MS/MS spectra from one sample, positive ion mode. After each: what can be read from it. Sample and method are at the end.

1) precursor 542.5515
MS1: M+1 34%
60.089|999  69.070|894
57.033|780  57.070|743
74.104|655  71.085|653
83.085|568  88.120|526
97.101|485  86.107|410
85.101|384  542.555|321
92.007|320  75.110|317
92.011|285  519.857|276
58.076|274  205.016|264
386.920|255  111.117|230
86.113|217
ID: Fragments with one fitting formula: 97.101 C7H13+, 85.101 C6H13+, 83.085 C6H11+, 71.085 C5H11+, 69.070 C5H9+, 57.070 C4H9+, 57.033 C3H5O+. RT = 26.4 min Energy setting: 30.

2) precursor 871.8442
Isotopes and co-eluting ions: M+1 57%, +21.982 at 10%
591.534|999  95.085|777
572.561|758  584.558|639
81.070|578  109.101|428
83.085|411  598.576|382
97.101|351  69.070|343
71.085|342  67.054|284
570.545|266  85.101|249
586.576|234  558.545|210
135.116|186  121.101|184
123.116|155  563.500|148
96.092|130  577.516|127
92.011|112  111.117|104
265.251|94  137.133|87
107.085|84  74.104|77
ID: Fragments with one fitting formula: 137.133 C10H17+, 135.116 C10H15+, 123.116 C9H15+, 121.101 C9H13+, 111.117 C8H15+, 109.101 C8H13+, 107.085 C8H11+, 97.101 C7H13+, 95.085 C7H11+, 85.101 C6H13+, 83.085 C6H11+, 81.070 C6H9+, 71.085 C5H11+, 69.070 C5H9+, 67.054 C5H7+. RT = 26.4 min Energy setting: 30.

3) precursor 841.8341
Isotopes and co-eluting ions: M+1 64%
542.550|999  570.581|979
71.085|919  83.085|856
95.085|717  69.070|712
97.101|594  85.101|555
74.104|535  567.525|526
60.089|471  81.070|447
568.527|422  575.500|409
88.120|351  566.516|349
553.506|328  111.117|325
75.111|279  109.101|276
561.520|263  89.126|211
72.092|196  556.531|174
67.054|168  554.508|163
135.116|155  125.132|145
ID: Fragments with one fitting formula: 135.116 C10H15+, 125.132 C9H17+, 111.117 C8H15+, 109.101 C8H13+, 97.101 C7H13+, 95.085 C7H11+, 85.101 C6H13+, 83.085 C6H11+, 81.070 C6H9+, 71.085 C5H11+, 69.070 C5H9+, 67.054 C5H7+. RT = 26.5 min Energy setting: 30.

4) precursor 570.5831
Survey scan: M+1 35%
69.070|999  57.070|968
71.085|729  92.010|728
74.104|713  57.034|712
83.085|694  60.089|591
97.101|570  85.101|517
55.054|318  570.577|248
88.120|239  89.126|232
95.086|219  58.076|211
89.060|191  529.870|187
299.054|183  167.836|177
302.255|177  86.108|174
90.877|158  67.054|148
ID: Candidate ion formulas, none certain: C36H76NO3+ 0.30. Fragments with one fitting formula: 97.101 C7H13+, 95.086 C7H11+, 89.060 C4H9O2+, 85.101 C6H13+, 83.085 C6H11+, 71.085 C5H11+, 69.070 C5H9+, 67.054 C5H7+, 57.070 C4H9+, 57.034 C3H5O+, 55.054 C4H7+. RT = 26.5 min Energy setting: 30.

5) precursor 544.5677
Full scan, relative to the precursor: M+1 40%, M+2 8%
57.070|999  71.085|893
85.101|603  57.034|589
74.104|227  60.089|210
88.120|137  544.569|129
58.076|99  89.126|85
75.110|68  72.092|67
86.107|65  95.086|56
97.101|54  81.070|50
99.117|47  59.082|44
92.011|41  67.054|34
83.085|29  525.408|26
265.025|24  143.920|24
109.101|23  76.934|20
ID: Fragments with one fitting formula: 97.101 C7H13+, 95.086 C7H11+, 85.101 C6H13+, 71.085 C5H11+, 57.070 C4H9+, 57.034 C3H5O+. RT = 26.5 min Energy setting: 30.

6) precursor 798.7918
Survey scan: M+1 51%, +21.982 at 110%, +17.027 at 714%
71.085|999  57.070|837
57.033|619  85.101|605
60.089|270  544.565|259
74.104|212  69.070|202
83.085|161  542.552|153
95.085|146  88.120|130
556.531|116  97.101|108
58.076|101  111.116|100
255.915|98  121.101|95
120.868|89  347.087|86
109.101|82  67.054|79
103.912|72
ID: Fragments with one fitting formula: 121.101 C9H13+, 109.101 C8H13+, 97.101 C7H13+, 95.085 C7H11+, 85.101 C6H13+, 83.085 C6H11+, 71.085 C5H11+, 69.070 C5H9+, 67.054 C5H7+, 57.070 C4H9+, 57.033 C3H5O+. RT = 26.5 min Energy setting: 30.

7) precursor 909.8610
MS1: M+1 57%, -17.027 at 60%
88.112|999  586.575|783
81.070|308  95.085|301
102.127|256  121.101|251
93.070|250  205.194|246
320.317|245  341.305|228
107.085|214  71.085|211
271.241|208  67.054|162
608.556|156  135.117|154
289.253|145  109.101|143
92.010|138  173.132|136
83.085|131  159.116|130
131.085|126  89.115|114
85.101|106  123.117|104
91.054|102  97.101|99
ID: Fragments with one fitting formula: 173.132 C13H17+, 159.116 C12H15+, 135.117 C10H15+, 131.085 C10H11+, 123.117 C9H15+, 121.101 C9H13+, 109.101 C8H13+, 107.085 C8H11+, 102.127 C6H16N+, 97.101 C7H13+, 95.085 C7H11+, 93.070 C7H9+, 91.054 C7H7+, 88.112 C5H14N+, 85.101 C6H13+, 83.085 C6H11+, 81.070 C6H9+, 71.085 C5H11+, 67.054 C5H7+. RT = 26.5 min Energy setting: 30.

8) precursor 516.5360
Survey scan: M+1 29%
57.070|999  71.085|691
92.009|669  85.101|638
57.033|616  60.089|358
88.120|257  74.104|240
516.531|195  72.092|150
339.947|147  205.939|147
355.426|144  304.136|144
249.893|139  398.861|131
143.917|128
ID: Fragments with one fitting formula: 85.101 C6H13+, 71.085 C5H11+, 57.070 C4H9+, 57.033 C3H5O+. RT = 26.6 min Energy setting: 30.

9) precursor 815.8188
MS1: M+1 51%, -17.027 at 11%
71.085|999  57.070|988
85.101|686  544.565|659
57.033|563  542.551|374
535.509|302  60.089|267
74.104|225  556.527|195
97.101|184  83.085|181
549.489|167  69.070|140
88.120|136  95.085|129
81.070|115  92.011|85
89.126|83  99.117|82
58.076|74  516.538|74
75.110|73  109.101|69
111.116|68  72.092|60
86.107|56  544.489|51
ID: Fragments with one fitting formula: 111.116 C8H15+, 109.101 C8H13+, 99.117 C7H15+, 97.101 C7H13+, 95.085 C7H11+, 85.101 C6H13+, 83.085 C6H11+, 81.070 C6H9+, 71.085 C5H11+, 69.070 C5H9+, 57.070 C4H9+, 57.033 C3H5O+. RT = 26.6 min Energy setting: 30.

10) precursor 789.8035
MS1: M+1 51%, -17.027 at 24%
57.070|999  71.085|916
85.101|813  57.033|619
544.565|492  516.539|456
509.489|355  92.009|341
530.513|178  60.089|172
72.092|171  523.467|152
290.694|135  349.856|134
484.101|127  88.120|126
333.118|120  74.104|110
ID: Fragments with one fitting formula: 85.101 C6H13+, 71.085 C5H11+, 57.070 C4H9+, 57.033 C3H5O+. RT = 26.6 min Energy setting: 30.

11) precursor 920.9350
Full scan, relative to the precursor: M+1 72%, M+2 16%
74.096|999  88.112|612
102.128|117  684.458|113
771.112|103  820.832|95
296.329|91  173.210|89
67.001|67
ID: Fragments with one fitting formula: 102.128 C6H16N+, 88.112 C5H14N+, 74.096 C4H12N+. RT = 26.6 min Energy setting: 30.

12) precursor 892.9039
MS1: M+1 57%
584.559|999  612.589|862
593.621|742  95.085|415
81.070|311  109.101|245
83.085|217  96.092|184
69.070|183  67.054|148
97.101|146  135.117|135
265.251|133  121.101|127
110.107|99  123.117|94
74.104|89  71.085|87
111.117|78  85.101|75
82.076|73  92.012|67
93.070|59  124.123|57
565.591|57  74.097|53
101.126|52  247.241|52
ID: Fragments with one fitting formula: 135.117 C10H15+, 123.117 C9H15+, 121.101 C9H13+, 111.117 C8H15+, 109.101 C8H13+, 97.101 C7H13+, 95.085 C7H11+, 93.070 C7H9+, 85.101 C6H13+, 83.085 C6H11+, 81.070 C6H9+, 74.097 C4H12N+, 71.085 C5H11+, 69.070 C5H9+, 67.054 C5H7+. RT = 26.6 min Energy setting: 30.

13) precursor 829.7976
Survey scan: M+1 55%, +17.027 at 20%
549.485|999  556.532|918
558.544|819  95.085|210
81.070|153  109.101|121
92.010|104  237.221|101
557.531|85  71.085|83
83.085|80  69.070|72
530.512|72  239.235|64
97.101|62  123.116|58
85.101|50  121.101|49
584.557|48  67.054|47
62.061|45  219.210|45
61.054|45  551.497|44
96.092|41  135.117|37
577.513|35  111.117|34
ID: Fragments with one fitting formula: 123.116 C9H15+, 109.101 C8H13+, 97.101 C7H13+, 95.085 C7H11+, 83.085 C6H11+, 81.070 C6H9+, 71.085 C5H11+, 69.070 C5H9+. RT = 26.7 min Energy setting: 30.

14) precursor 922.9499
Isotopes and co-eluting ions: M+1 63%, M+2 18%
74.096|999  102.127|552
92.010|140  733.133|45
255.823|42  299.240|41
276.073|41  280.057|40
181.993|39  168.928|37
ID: Fragments with one fitting formula: 102.127 C6H16N+, 74.096 C4H12N+. RT = 26.7 min Energy setting: 30.

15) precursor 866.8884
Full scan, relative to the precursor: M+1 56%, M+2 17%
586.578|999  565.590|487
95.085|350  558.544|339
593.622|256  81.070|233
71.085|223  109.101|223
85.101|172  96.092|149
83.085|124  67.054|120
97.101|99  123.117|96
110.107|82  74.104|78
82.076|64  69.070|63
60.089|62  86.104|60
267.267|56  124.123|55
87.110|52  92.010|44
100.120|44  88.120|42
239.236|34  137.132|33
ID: Fragments with one fitting formula: 123.117 C9H15+, 109.101 C8H13+, 97.101 C7H13+, 95.085 C7H11+, 85.101 C6H13+, 83.085 C6H11+, 81.070 C6H9+, 71.085 C5H11+, 69.070 C5H9+, 67.054 C5H7+. RT = 26.7 min Energy setting: 30.

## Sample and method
Organism: Mus musculus
Acquired on: Thermo Q Exactive Orbitrap
Preparation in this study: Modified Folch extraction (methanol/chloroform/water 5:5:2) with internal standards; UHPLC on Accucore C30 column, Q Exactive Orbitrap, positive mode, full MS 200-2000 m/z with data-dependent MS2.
Genotype: Bckdha knockout
Dose: 100 uM
Material: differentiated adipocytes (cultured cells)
Cobalamin: 500 nM
Time: 96 h
Treatment: iso-FA 16:0[D7] tracer
Strain: 3T3-L1
Study: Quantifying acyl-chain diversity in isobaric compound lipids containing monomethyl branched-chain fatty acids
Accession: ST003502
